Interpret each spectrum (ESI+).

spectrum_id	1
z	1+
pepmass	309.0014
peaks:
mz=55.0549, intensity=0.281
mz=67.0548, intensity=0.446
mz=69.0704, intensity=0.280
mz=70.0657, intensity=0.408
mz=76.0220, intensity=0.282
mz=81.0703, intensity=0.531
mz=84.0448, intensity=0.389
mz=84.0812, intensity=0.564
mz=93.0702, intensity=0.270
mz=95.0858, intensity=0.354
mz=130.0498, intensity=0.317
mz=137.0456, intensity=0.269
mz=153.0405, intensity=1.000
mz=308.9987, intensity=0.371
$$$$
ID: Fragments with one fitting formula: 130.0498 C5H8NO3+, 95.0858 C7H11+, 93.0702 C7H9+, 84.0812 C5H10N+, 84.0448 C4H6NO+, 81.0703 C6H9+, 70.0657 C4H8N+, 69.0704 C5H9+, 67.0548 C5H7+, 55.0549 C4H7+. Possible markers: 84.0812 (lysine or pipecolate immonium), 84.0448 (glutamate or glutamine fragment), 70.0657 (proline immonium). Retention time: 2.4 min.

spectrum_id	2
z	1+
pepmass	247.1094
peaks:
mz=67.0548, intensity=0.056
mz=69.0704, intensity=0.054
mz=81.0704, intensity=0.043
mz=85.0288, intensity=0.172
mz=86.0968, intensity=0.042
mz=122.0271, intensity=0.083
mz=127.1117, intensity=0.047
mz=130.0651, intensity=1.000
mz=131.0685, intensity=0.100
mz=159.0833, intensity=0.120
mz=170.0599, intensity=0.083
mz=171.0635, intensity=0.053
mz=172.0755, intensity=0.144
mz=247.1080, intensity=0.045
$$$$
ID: Likely formula C13H14N2O3 ([M+H]+, ion C13H15N2O3+). Retention time: 2.4 min.
Peak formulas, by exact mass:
  67.0548 C5H7+ (C8H8N2O3 lost)
  69.0704 C5H9+ (C8H6N2O3 lost)
  81.0704 C6H9+ (C7H6N2O3 lost)
  85.0288 C4H5O2+ (C9H10N2O lost)
  130.0651 C9H8N+ (C4H7NO3 lost)
  170.0599 C11H8NO+ (C2H7NO2 lost)
  172.0755 C11H10NO+ (C2H5NO2 lost)
  247.1080 C13H15N2O3+ (precursor)

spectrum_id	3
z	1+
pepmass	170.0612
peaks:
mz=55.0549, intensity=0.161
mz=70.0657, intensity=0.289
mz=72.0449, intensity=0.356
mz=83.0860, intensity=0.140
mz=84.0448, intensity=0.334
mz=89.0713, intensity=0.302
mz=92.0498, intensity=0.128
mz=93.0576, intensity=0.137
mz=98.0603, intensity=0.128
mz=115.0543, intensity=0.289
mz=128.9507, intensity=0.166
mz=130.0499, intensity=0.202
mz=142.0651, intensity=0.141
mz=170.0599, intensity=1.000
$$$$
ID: Fragments with one fitting formula: 142.0651 C10H8N+, 115.0543 C9H7+, 92.0498 C6H6N+, 89.0713 C3H9N2O+. Retention time: 2.4 min.

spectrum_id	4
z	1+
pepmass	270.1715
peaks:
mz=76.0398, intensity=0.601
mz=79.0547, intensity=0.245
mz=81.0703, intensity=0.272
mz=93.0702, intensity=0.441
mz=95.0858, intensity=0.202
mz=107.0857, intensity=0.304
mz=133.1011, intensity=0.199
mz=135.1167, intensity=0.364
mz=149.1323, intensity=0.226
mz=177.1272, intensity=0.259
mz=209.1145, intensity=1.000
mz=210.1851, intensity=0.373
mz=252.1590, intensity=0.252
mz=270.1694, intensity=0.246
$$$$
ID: Composition C14H24NO4+; not identified further. Retention time: 2.4 min.
Peak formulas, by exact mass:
  76.0398 C2H6NO2+ (C12H18O2 lost)
  79.0547 C6H7+ (C8H17NO4 lost)
  81.0703 C6H9+ (C8H15NO4 lost)
  93.0702 C7H9+ (C7H15NO4 lost)
  95.0858 C7H11+ (C7H13NO4 lost)
  107.0857 C8H11+ (C6H13NO4 lost)
  133.1011 C10H13+ (C4H11NO4 lost)
  135.1167 C10H15+ (C4H9NO4 lost)
  149.1323 C11H17+ (C3H7NO4 lost)
  177.1272 C12H17O+ (C2H7NO3 lost)
  252.1590 C14H22NO3+ (H2O lost)
  270.1694 C14H24NO4+ (precursor)
Structure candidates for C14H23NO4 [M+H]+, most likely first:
  CCCCCC1C(=O)CCC1CC(=O)NCC(=O)O (in silico) (0.12)
  other (0.88)

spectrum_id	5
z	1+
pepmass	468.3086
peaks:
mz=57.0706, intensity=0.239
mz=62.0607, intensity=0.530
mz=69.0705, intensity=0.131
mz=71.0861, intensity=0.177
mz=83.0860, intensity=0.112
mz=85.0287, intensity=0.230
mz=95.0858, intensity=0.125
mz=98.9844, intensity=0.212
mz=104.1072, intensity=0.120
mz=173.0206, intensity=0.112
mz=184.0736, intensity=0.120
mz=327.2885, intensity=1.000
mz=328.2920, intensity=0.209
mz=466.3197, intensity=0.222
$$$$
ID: Composition C22H47NO7P+; not identified further. Retention time: 3.0 min.
Peak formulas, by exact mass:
  57.0706 C4H9+
  62.0607 C2H8NO+
  69.0705 C5H9+
  71.0861 C5H11+
  83.0860 C6H11+
  85.0287 C4H5O2+
  95.0858 C7H11+
  98.9844 H4O4P+
  104.1072 C5H14NO+
  173.0206 C3H10O6P+
  184.0736 C5H15NO4P+

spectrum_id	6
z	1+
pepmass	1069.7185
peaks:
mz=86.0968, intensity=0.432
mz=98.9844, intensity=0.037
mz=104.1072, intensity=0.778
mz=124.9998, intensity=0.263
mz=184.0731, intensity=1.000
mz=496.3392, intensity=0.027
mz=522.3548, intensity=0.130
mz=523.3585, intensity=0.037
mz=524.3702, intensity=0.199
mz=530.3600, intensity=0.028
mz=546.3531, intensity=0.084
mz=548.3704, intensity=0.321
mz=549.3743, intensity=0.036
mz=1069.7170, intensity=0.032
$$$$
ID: Probably LPC 18:0, C26H54NO7P, as [2M+Na]+. This ion alone may not settle the call. Retention time: 3.0 min.
Peak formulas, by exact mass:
  86.0968 C5H12N+
  104.1072 C5H14NO+
  1069.7170 C52H108N2NaO14P2+ (precursor)

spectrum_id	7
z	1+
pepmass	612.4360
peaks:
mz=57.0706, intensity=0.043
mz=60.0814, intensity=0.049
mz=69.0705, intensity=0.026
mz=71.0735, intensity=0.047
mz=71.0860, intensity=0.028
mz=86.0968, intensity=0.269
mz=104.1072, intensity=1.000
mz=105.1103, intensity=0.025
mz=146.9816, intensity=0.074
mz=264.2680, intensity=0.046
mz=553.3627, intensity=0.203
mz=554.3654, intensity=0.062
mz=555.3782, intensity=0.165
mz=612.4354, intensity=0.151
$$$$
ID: Best ion formula, uncertain: C32H64NNaO6P+. This ion alone may not settle the call. Retention time: 3.4 min.
Peak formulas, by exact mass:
  57.0706 C4H9+
  60.0814 C3H10N+
  86.0968 C5H12N+
  104.1072 C5H14NO+
  146.9816 C2H5NaO4P+
  553.3627 C29H55NaO6P+ (C3H9N lost)
  555.3782 C29H57NaO6P+ (C3H7N lost)
  612.4354 C32H64NNaO6P+ (precursor)

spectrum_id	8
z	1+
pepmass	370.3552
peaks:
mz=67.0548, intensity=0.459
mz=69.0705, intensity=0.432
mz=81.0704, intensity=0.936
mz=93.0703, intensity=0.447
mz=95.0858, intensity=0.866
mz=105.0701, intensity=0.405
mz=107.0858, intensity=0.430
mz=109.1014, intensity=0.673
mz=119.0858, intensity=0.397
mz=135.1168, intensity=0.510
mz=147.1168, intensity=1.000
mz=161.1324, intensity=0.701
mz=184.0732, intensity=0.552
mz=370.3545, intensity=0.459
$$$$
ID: Fragments with one fitting formula: 161.1324 C12H17+, 147.1168 C11H15+, 135.1168 C10H15+, 119.0858 C9H11+, 109.1014 C8H13+, 107.0858 C8H11+, 105.0701 C8H9+, 95.0858 C7H11+, 93.0703 C7H9+, 81.0704 C6H9+, 69.0705 C5H9+, 67.0548 C5H7+. Retention time: 3.7 min.

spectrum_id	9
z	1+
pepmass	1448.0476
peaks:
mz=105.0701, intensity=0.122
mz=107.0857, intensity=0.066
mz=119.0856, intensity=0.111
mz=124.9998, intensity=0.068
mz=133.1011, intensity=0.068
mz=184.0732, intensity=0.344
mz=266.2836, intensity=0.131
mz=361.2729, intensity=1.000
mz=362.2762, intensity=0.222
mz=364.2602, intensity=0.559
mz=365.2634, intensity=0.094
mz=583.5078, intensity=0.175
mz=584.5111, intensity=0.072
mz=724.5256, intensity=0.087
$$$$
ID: Probably PE O-36:5, C41H74NO7P, as [2M+H]+. This ion alone may not settle the call. Retention time: 3.9 min.
Peak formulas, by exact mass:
  105.0701 C8H9+
  107.0857 C8H11+
  119.0856 C9H11+
  124.9998 C2H6O4P+
  133.1011 C10H13+
  184.0732 C5H15NO4P+
  266.2836 C18H36N+
  361.2729 C23H37O3+
  364.2602 C18H39NO4P+

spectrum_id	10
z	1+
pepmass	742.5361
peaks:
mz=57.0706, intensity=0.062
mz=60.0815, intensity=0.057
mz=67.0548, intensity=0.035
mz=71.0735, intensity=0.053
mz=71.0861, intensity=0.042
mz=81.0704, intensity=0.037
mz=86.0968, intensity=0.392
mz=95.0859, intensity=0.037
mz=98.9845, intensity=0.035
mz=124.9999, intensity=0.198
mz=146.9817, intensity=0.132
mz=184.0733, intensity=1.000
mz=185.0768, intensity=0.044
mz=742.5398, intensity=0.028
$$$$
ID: Best ion formula, uncertain: C39H78NNaO8P+. This ion alone may not settle the call. Retention time: 4.0 min.
Peak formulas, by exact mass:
  57.0706 C4H9+
  60.0815 C3H10N+
  71.0861 C5H11+
  86.0968 C5H12N+
  146.9817 C2H5NaO4P+
  742.5398 C39H78NNaO8P+ (precursor)

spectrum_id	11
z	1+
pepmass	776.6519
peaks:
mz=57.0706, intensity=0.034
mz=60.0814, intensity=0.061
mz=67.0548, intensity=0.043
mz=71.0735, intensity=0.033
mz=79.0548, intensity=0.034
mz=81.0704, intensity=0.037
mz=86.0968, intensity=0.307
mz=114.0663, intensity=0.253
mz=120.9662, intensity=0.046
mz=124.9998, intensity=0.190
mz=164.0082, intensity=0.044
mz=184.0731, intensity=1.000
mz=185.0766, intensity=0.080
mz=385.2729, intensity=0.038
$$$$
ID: Probably PC O-36:0, C44H90NO7P, as [M+H]+. Retention time: 5.0 min.
Peak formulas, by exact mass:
  60.0814 C3H10N+
  67.0548 C5H7+
  86.0968 C5H12N+
  124.9998 C2H6O4P+
  184.0731 C5H15NO4P+

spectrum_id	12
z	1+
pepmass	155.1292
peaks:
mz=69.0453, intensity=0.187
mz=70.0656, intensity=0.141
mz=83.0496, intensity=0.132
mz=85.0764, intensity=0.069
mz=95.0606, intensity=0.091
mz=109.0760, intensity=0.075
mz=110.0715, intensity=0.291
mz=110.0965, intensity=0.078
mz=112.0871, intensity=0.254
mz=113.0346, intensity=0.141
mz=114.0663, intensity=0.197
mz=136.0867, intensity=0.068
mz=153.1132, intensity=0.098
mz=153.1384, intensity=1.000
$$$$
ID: Composition C7H15N4+; not identified further. Some main peaks are unassigned, so the spectrum may be mixed. Retention time: 5.3 min.

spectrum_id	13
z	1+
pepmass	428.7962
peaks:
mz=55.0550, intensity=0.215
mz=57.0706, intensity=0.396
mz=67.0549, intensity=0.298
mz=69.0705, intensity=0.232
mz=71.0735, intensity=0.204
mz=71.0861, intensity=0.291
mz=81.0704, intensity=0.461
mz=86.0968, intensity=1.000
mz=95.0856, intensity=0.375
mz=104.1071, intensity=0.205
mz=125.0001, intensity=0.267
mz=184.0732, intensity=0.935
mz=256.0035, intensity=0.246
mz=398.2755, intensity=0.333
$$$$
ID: Fragments with one fitting formula: 104.1071 C5H14NO+, 95.0856 C7H11+, 86.0968 C5H12N+, 81.0704 C6H9+, 71.0861 C5H11+, 69.0705 C5H9+, 67.0549 C5H7+, 57.0706 C4H9+, 55.0550 C4H7+. Possible markers: 104.1071 (choline). Retention time: 5.9 min.

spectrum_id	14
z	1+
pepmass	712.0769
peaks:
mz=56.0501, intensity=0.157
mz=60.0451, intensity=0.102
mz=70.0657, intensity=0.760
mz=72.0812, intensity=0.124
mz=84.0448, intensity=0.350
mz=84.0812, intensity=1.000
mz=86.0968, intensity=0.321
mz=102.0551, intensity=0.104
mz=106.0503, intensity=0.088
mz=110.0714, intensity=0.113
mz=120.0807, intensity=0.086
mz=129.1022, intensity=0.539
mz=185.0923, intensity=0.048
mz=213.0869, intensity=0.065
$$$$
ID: Fragments with one fitting formula: 120.0807 C8H10N+, 110.0714 C5H8N3+, 106.0503 C3H8NO3+, 102.0551 C4H8NO2+, 86.0968 C5H12N+, 84.0812 C5H10N+, 84.0448 C4H6NO+, 72.0812 C4H10N+, 70.0657 C4H8N+, 60.0451 C2H6NO+, 56.0501 C3H6N+. Possible markers: 86.0968 (leucine or isoleucine immonium), 84.0812 (lysine or pipecolate immonium), 84.0448 (glutamate or glutamine fragment). Retention time: 5.9 min.

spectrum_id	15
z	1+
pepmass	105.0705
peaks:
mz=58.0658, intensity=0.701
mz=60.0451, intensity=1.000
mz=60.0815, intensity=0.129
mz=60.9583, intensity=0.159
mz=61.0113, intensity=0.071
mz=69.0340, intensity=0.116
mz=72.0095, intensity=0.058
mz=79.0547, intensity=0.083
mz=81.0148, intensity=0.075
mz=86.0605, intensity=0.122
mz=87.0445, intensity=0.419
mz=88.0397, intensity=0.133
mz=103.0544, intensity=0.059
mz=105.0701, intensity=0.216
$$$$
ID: Best ion formula, uncertain: C8H9+. This spectrum alone may not be enough to confirm it. Some main peaks are unassigned, so the spectrum may be mixed. Retention time: 6.0 min.

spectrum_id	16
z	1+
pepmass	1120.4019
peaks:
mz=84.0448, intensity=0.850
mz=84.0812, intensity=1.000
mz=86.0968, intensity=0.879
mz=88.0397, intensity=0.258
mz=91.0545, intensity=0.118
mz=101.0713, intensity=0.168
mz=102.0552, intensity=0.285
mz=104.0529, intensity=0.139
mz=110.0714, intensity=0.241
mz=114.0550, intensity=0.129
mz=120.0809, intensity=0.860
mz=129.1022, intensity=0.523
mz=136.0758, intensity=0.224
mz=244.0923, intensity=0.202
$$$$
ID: Fragments with one fitting formula: 120.0809 C8H10N+, 114.0550 C5H8NO2+, 110.0714 C5H8N3+, 102.0552 C4H8NO2+, 101.0713 C4H9N2O+, 91.0545 C7H7+, 88.0397 C3H6NO2+, 86.0968 C5H12N+, 84.0812 C5H10N+, 84.0448 C4H6NO+. Possible markers: 120.0809 (phenylalanine immonium), 110.0714 (histidine immonium), 86.0968 (leucine or isoleucine immonium). Retention time: 6.1 min.

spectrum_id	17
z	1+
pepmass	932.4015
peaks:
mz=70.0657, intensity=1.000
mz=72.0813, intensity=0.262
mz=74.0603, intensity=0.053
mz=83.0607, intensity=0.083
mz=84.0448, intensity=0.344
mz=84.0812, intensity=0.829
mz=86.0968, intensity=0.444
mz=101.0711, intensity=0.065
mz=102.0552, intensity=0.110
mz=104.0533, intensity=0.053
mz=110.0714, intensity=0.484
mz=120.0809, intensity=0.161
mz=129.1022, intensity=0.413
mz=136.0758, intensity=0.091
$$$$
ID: Fragments with one fitting formula: 120.0809 C8H10N+, 110.0714 C5H8N3+, 102.0552 C4H8NO2+, 101.0711 C4H9N2O+, 86.0968 C5H12N+, 84.0812 C5H10N+, 84.0448 C4H6NO+, 83.0607 C4H7N2+, 74.0603 C3H8NO+, 72.0813 C4H10N+, 70.0657 C4H8N+. Possible markers: 120.0809 (phenylalanine immonium), 110.0714 (histidine immonium), 86.0968 (leucine or isoleucine immonium). Retention time: 6.1 min.

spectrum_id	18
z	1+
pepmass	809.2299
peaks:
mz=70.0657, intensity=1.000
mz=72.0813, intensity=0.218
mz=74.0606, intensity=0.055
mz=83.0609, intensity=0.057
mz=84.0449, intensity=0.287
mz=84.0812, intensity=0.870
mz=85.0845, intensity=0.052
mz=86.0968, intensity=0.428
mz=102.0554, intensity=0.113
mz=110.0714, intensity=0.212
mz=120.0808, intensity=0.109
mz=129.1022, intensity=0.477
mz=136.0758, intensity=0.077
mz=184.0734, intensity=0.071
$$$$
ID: Fragments with one fitting formula: 120.0808 C8H10N+, 110.0714 C5H8N3+, 102.0554 C4H8NO2+, 86.0968 C5H12N+, 84.0812 C5H10N+, 84.0449 C4H6NO+, 83.0609 C4H7N2+, 74.0606 C3H8NO+, 72.0813 C4H10N+, 70.0657 C4H8N+. Possible markers: 110.0714 (histidine immonium), 84.0812 (lysine or pipecolate immonium), 84.0449 (glutamate or glutamine fragment). Retention time: 6.1 min.

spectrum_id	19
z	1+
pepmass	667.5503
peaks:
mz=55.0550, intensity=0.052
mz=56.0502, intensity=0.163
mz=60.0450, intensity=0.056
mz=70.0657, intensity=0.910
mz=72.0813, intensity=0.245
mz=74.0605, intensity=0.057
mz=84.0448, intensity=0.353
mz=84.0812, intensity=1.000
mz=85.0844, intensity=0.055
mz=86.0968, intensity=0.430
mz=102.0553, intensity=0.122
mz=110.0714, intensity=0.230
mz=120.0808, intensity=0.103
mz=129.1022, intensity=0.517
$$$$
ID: Fragments with one fitting formula: 120.0808 C8H10N+, 110.0714 C5H8N3+, 102.0553 C4H8NO2+, 86.0968 C5H12N+, 84.0812 C5H10N+, 84.0448 C4H6NO+, 74.0605 C3H8NO+, 72.0813 C4H10N+, 70.0657 C4H8N+, 60.0450 C2H6NO+, 56.0502 C3H6N+, 55.0550 C4H7+. Possible markers: 110.0714 (histidine immonium), 86.0968 (leucine or isoleucine immonium), 84.0812 (lysine or pipecolate immonium). Retention time: 6.2 min.

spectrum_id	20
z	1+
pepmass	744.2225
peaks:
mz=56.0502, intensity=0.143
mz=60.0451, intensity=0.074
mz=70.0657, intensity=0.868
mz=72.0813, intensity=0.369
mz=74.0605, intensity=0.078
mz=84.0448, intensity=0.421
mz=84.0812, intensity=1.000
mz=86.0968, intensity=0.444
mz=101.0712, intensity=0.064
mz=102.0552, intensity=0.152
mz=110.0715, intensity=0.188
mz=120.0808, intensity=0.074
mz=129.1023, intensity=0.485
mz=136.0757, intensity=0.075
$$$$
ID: Fragments with one fitting formula: 120.0808 C8H10N+, 110.0715 C5H8N3+, 102.0552 C4H8NO2+, 101.0712 C4H9N2O+, 86.0968 C5H12N+, 84.0812 C5H10N+, 84.0448 C4H6NO+, 74.0605 C3H8NO+, 72.0813 C4H10N+, 70.0657 C4H8N+, 60.0451 C2H6NO+, 56.0502 C3H6N+. Possible markers: 110.0715 (histidine immonium), 86.0968 (leucine or isoleucine immonium), 84.0812 (lysine or pipecolate immonium). Retention time: 6.2 min.

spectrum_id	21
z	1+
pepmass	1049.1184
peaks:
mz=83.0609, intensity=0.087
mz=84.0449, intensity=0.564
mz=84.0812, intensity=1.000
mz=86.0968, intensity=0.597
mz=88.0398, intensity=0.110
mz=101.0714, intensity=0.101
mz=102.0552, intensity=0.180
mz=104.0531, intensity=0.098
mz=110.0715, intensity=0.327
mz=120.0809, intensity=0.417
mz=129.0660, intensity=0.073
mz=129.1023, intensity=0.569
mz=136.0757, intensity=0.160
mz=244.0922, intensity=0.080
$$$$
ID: Fragments with one fitting formula: 129.0660 C5H9N2O2+, 120.0809 C8H10N+, 110.0715 C5H8N3+, 102.0552 C4H8NO2+, 101.0714 C4H9N2O+, 88.0398 C3H6NO2+, 86.0968 C5H12N+, 84.0812 C5H10N+, 84.0449 C4H6NO+, 83.0609 C4H7N2+. Possible markers: 120.0809 (phenylalanine immonium), 110.0715 (histidine immonium), 86.0968 (leucine or isoleucine immonium). Retention time: 6.2 min.

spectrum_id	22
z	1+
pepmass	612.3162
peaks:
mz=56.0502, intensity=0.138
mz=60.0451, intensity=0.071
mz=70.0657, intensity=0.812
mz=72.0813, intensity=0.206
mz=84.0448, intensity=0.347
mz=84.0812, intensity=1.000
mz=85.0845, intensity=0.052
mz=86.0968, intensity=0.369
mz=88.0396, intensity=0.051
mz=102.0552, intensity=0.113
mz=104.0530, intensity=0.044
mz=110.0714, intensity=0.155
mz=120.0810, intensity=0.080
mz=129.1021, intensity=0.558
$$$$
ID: Fragments with one fitting formula: 120.0810 C8H10N+, 110.0714 C5H8N3+, 102.0552 C4H8NO2+, 88.0396 C3H6NO2+, 86.0968 C5H12N+, 84.0812 C5H10N+, 84.0448 C4H6NO+, 72.0813 C4H10N+, 70.0657 C4H8N+, 60.0451 C2H6NO+, 56.0502 C3H6N+. Possible markers: 110.0714 (histidine immonium), 86.0968 (leucine or isoleucine immonium), 84.0812 (lysine or pipecolate immonium). Retention time: 6.2 min.

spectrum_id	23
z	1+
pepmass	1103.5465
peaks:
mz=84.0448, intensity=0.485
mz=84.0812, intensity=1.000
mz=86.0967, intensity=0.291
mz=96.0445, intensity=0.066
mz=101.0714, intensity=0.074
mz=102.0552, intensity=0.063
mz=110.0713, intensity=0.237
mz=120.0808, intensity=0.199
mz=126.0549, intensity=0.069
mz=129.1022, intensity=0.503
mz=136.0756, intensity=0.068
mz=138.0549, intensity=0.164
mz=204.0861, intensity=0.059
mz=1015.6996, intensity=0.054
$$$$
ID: Fragments with one fitting formula: 120.0808 C8H10N+, 110.0713 C5H8N3+, 102.0552 C4H8NO2+, 101.0714 C4H9N2O+, 96.0445 C5H6NO+, 86.0967 C5H12N+, 84.0812 C5H10N+, 84.0448 C4H6NO+. Possible markers: 120.0808 (phenylalanine immonium), 110.0713 (histidine immonium), 86.0967 (leucine or isoleucine immonium). Retention time: 6.2 min.

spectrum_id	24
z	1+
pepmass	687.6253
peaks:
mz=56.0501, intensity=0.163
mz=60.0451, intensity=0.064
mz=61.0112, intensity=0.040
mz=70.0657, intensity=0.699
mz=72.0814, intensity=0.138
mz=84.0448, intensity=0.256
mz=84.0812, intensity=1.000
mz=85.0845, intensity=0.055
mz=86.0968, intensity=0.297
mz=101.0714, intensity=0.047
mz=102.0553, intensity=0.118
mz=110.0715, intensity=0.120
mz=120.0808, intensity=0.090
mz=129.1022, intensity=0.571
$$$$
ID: Formula candidates: C40H83N2O6+ 0.53. Assuming C40H83N2O6+: main product ions: 129.1022 C6H13N2O+, 120.0808 C8H10N+, 102.0553 C4H8NO2+, 101.0714 C4H9N2O+, 86.0968 C5H12N+, 84.0812 C5H10N+, 84.0448 C4H6NO+, 72.0814 C4H10N+, 70.0657 C4H8N+, 60.0451 C2H6NO+, 56.0501 C3H6N+. Retention time: 6.3 min.

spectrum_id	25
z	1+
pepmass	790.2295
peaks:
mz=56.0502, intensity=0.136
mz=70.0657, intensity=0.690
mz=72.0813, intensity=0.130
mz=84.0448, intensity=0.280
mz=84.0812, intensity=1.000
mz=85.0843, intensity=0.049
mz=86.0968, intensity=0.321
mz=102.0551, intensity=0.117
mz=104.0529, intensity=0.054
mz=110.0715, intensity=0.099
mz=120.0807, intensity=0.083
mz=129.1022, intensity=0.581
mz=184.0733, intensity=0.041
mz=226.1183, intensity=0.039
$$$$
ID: Fragments with one fitting formula: 120.0807 C8H10N+, 110.0715 C5H8N3+, 102.0551 C4H8NO2+, 86.0968 C5H12N+, 84.0812 C5H10N+, 84.0448 C4H6NO+, 72.0813 C4H10N+, 70.0657 C4H8N+, 56.0502 C3H6N+. Possible markers: 84.0812 (lysine or pipecolate immonium), 84.0448 (glutamate or glutamine fragment), 70.0657 (proline immonium). Retention time: 6.3 min.

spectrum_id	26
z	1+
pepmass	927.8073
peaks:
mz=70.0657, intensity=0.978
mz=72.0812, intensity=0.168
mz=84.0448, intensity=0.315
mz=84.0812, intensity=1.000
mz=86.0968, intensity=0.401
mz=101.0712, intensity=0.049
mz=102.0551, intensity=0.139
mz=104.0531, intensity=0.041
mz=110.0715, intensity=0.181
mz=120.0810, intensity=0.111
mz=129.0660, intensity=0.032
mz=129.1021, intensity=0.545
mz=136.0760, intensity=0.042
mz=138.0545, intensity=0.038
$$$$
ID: Fragments with one fitting formula: 120.0810 C8H10N+, 110.0715 C5H8N3+, 102.0551 C4H8NO2+, 86.0968 C5H12N+, 84.0812 C5H10N+, 84.0448 C4H6NO+, 72.0812 C4H10N+, 70.0657 C4H8N+. Possible markers: 110.0715 (histidine immonium), 86.0968 (leucine or isoleucine immonium), 84.0812 (lysine or pipecolate immonium). Retention time: 6.3 min.

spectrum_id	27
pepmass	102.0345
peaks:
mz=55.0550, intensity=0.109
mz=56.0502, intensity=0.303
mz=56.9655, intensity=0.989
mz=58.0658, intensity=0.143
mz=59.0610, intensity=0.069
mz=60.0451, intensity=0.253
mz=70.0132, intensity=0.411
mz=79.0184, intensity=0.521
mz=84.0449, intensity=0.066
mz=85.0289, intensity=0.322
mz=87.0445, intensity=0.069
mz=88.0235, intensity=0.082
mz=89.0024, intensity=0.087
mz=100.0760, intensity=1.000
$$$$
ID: Unassigned. Retention time: 6.7 min.

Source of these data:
Organism or sample type: Mus musculus
Instrument: Q Exactive Plus
Study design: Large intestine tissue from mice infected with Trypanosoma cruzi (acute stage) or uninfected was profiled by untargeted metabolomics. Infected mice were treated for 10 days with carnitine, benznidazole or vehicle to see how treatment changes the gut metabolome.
Intestine segment position: C
Time: 10 days of treatment
Treatment: benznidazole
Health: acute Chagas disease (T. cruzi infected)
Material: large intestine tissue
Study: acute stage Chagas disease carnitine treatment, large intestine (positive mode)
